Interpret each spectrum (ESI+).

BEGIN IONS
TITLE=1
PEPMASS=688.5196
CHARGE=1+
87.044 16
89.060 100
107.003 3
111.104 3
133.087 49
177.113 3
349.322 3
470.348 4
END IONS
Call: C34H74NO12+; most likely C34H70O12 as [M+NH4]+. No structure assigned. Likely class: Organooxygen compounds. Estimated probability 0.86. It comes off at 988 s.
Peak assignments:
  m/z 89.060 C4H9O2+
  m/z 87.044 C4H7O2+
Candidates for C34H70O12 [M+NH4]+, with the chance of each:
  CCCCCCCCCCCCOCCOCCOCCOCCOCCOCCOCCOCCOCCOCCOCCO 0.19
  CCCCCCCCCCC(C)OCCOCCOCCOCCOCCOCCOCCOCCOCCOCCOCCO (in silico) 0.04
  not listed 0.77

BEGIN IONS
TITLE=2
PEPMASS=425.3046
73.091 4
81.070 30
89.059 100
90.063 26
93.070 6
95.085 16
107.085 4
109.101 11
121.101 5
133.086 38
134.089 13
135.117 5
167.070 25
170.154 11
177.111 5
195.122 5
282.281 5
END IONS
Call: Best ion formula, uncertain: C28H41O3+. Estimated probability 0.55. It comes off at 988 s.
Peak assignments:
  m/z 167.070 C9H11O3+
  m/z 135.117 C10H15+
  m/z 121.101 C9H13+
  m/z 109.101 C8H13+
  m/z 107.085 C8H11+
  m/z 95.085 C7H11+
  m/z 93.070 C7H9+
  m/z 81.070 C6H9+

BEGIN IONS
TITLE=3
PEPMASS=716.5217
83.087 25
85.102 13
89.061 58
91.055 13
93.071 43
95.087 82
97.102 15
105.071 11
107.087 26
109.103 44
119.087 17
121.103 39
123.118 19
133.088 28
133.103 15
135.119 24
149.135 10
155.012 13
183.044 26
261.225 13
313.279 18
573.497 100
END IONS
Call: Best ion formula, uncertain: C39H75NO8P+. It comes off at 990 s.

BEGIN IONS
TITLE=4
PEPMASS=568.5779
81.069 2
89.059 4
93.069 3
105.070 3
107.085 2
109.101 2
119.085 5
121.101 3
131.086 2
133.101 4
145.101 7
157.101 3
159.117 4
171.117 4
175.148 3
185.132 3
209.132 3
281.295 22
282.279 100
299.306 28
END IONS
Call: Small ions: 145.101 C11H13+, 119.085 C9H11+. Ranked ion formulas (unconfirmed): C35H74N3O2+ (100% of fragment height). It comes off at 992 s.

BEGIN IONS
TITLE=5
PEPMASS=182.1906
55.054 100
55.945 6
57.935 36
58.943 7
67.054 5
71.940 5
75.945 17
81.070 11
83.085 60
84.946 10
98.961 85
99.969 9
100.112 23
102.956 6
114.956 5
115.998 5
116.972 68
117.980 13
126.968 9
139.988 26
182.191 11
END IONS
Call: The ion is C12H24N+. Some main peaks are unassigned, so the spectrum may be mixed. It comes off at 992 s.

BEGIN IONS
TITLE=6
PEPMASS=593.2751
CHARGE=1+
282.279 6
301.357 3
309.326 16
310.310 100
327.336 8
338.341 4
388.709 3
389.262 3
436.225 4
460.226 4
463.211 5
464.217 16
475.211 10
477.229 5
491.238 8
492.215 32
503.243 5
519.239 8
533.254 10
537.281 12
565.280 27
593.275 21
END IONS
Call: Neutral losses: CO to 565.280, C2H4O2 to 533.254. It comes off at 997 s.

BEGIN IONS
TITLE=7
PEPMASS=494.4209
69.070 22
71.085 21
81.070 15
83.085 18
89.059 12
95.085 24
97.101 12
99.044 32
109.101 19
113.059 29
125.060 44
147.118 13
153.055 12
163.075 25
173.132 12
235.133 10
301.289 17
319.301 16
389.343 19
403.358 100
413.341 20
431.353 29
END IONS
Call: C30H56NO4+; most likely C30H52O4 as [M+NH4]+. No structure assigned. Estimated probability 0.88. It comes off at 1002 s.
Peak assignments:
  m/z 413.341 C28H45O2+
  m/z 301.289 C22H37+
  m/z 235.133 C14H19O3+
  m/z 173.132 C13H17+
  m/z 163.075 C10H11O2+
  m/z 153.055 C8H9O3+
  m/z 125.060 C7H9O2+
  m/z 113.059 C6H9O2+
  m/z 109.101 C8H13+
  m/z 99.044 C5H7O2+
  m/z 97.101 C7H13+
  m/z 95.085 C7H11+
  m/z 83.085 C6H11+
  m/z 81.070 C6H9+
  m/z 71.085 C5H11+
  m/z 69.070 C5H9+

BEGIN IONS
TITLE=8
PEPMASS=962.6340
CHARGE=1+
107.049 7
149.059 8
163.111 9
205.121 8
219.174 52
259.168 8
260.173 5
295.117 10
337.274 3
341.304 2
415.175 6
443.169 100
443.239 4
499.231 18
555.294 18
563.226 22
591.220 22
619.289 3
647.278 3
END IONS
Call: Tentatively CC(C)(C)c1cc(CCC(=O)OCC(COC=O)(COC(=O)CCc2cc(C(C)(C)C)c(O)c(C(C)(C)C)c2)COC(=O)CCc2cc(C(C)(C)C)c(O)c(C(C)(C)C)c2)cc(C(C)(C)C)c1O (C57H84O11, [M+NH4]+). Estimated probability 0.59. It comes off at 1003 s.
Peak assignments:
  m/z 563.226 C32H35O9+
  m/z 555.294 C32H43O8+
  m/z 499.231 C28H35O8+
  m/z 443.169 C24H27O8+
  m/z 415.175 C23H27O7+
  m/z 295.117 C15H19O6+
  m/z 259.168 C17H23O2+
  m/z 219.174 C15H23O+
  m/z 205.121 C13H17O2+
  m/z 163.111 C11H15O+
  m/z 149.059 C9H9O2+
  m/z 107.049 C7H7O+
Candidates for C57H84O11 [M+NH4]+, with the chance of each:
  CC(C)(C)c1cc(CCC(=O)OCC(COC=O)(COC(=O)CCc2cc(C(C)(C)C)c(O)c(C(C)(C)C)c2)COC(=O)CCc2cc(C(C)(C)C)c(O)c(C(C)(C)C)c2)cc(C(C)(C)C)c1O 0.59
  not listed 0.41

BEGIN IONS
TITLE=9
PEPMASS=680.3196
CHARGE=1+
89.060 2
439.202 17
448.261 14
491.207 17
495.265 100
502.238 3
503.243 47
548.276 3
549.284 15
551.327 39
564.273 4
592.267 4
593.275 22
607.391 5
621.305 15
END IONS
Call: Ranked ion formulas (unconfirmed): C34H51NO11P+ (95% of fragment height). It comes off at 1016 s.

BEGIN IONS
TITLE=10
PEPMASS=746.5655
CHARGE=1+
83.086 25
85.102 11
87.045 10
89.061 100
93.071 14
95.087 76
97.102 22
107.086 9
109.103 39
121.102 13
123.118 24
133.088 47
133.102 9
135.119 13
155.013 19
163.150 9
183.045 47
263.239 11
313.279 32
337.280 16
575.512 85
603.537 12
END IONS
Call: Best ion formula, uncertain: C37H80NO13+. A better scan would help confirm this. It comes off at 1017 s.

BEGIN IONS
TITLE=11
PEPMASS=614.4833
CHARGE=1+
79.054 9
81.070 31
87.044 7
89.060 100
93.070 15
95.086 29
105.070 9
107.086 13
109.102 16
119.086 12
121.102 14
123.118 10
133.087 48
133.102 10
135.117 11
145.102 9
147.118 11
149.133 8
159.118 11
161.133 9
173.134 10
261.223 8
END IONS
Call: Best ion formula, uncertain: C39H65O5+. It comes off at 1036 s.

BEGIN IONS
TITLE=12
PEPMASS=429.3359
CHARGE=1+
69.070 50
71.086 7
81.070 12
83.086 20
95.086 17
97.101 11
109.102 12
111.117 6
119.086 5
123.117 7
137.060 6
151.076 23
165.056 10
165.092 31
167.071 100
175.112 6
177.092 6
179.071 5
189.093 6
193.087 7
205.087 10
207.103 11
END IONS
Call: The ion is C28H45O3+. It comes off at 1046 s.

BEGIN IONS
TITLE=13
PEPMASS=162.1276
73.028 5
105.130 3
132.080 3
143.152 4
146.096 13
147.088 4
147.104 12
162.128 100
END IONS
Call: Best ion formula, uncertain: C11H16N+. Estimated probability 0.90. It comes off at 1054 s.
Peak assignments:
  m/z 162.128 C11H16N+ precursor
  m/z 147.104 C10H13N+•
  m/z 146.096 C10H12N+
  m/z 132.080 C9H10N+
Candidates, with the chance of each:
  (4-ethenylphenyl)-trimethylazanium, C=Cc1ccc([N+](C)(C)C)cc1 as [M]+ 0.10
  1,1,3-trimethyl-2,3-dihydroindol-1-ium, CC1C[N+](C)(C)c2ccccc21 as [M]+ 0.05
  (2-ethenylphenyl)-trimethylazanium, C=Cc1ccccc1[N+](C)(C)C as [M]+ 0.04
  2,5-dimethyl-5,6,7,8-tetrahydroquinoline, Cc1ccc2c(n1)CCCC2C as [M+H]+ 0.04
  Cc1ccc2c(c1)CC[N+]2(C)C as [M]+ (in silico) 0.03
  not listed 0.74

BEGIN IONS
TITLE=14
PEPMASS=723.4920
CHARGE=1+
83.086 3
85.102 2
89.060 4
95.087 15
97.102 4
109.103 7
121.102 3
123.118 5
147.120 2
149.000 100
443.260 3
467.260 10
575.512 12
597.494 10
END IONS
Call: Best ion formula, uncertain: C39H73NaO8P+. Estimated probability 0.58. It comes off at 1064 s.
Candidates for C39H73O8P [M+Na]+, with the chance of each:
  1-palmitoyl-2-linoleoyl-glycero-3-phosphoethanol, CCCCCC=CCC=CCCCCCCCC(=O)OC(COC(=O)CCCCCCCCCCCCCCC)COP(=O)(O)OCC 0.10
  CCCCCC=CCC=CCCCCCCCC(=O)OCC(COP(=O)(O)OCC)OC(=O)CCCCCCCCCCCCCCC 0.04
  not listed 0.86

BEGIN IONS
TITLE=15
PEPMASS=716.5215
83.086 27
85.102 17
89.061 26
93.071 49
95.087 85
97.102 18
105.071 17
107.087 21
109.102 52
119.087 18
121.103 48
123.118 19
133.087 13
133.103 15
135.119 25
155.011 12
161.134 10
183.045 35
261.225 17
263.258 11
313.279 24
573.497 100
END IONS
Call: Best ion formula, uncertain: C39H75NO8P+. It comes off at 1067 s.

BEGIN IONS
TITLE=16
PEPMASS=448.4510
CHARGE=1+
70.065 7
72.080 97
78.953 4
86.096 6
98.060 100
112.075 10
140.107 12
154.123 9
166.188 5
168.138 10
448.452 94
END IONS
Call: Best ion formula, uncertain: C30H58NO+. Likely class: Pyrrolidines. Estimated probability 0.85. It comes off at 1080 s.
Peak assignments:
  m/z 448.452 C30H58NO+ precursor
  m/z 168.138 C10H18NO+
  m/z 154.123 C9H16NO+
  m/z 140.107 C8H14NO+
  m/z 112.075 C6H10NO+
  m/z 98.060 C5H8NO+
  m/z 86.096 C5H12N+
  m/z 72.080 C4H10N+
  m/z 70.065 C4H8N+

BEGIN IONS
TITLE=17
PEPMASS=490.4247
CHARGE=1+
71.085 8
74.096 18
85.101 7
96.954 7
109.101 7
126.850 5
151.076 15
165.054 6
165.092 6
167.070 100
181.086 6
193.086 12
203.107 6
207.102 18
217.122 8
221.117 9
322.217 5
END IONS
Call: Ranked ion formulas (unconfirmed): C31H56NO3+ (68% of fragment height). If C31H56NO3+: main product ions: 221.117 C13H17O3+, 217.122 C14H17O2+, 207.102 C12H15O3+, 193.086 C11H13O3+, 181.086 C10H13O3+, 167.070 C9H11O3+, 165.054 C9H9O3+, 151.076 C9H11O2+, 109.101 C8H13+, 85.101 C6H13+, 71.085 C5H11+. It comes off at 1094 s.

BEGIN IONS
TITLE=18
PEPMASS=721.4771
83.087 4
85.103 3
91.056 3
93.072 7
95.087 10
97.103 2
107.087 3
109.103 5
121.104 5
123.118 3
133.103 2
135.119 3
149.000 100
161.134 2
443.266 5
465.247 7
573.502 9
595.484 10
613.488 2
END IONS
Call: Best ion formula, uncertain: C39H71NaO8P+. Another ion of the same compound would help confirm this. Estimated probability 0.80. It comes off at 1099 s.
Peak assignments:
  m/z 595.484 C36H68O4P+
  m/z 443.266 C25H41NaO3P+
  m/z 149.000 C4H6O4P+

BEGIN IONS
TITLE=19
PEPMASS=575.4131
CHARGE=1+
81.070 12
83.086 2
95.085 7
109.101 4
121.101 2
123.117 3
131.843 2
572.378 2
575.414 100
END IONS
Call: Best ion formula, uncertain: C29H60NaO9+. Another ion of the same compound would help confirm this. Estimated probability 0.62. It comes off at 1101 s.
Peak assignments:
  m/z 575.414 C29H60NaO9+ precursor
  m/z 123.117 C9H15+
  m/z 121.101 C9H13+
  m/z 109.101 C8H13+
  m/z 95.085 C7H11+
  m/z 83.086 C6H11+
  m/z 81.070 C6H9+

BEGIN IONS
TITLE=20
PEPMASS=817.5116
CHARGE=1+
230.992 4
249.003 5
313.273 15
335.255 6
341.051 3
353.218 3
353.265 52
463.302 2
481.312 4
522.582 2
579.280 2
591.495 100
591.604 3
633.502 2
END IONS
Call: Tentatively the lipid SQDG 32:0 (C41H78O12S, [M+Na]+). Estimated probability 0.68. It comes off at 1107 s.
Peak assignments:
  m/z 481.312 C25H46NaO7+
  m/z 353.265 C19H38NaO4+
  m/z 335.255 C19H36NaO3+
  m/z 313.273 C19H37O3+

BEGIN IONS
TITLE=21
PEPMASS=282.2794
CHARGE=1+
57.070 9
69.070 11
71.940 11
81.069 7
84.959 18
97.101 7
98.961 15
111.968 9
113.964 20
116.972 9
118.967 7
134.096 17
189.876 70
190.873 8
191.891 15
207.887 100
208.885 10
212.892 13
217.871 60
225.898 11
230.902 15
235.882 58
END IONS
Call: Best ion formula, uncertain: C18H36NO+. Possibly formed in the source. Some main peaks are unassigned, so the spectrum may be mixed. It comes off at 1108 s.

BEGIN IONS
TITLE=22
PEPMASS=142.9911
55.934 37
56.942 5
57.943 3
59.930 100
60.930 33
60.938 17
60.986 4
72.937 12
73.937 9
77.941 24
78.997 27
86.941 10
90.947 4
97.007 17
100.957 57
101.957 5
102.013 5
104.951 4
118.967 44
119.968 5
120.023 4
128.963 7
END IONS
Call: Likely inorganic or metal-containing ion. Estimated probability 0.80. It comes off at 1110 s.

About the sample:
Organism: Piper
MS platform: Orbitrap ID-X
Preparation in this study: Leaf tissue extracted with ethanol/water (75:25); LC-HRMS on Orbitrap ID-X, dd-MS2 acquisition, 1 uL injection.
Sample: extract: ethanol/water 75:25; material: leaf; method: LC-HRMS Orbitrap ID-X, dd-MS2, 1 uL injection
Title: Piper Plants LC-HRMS Screening
Tags: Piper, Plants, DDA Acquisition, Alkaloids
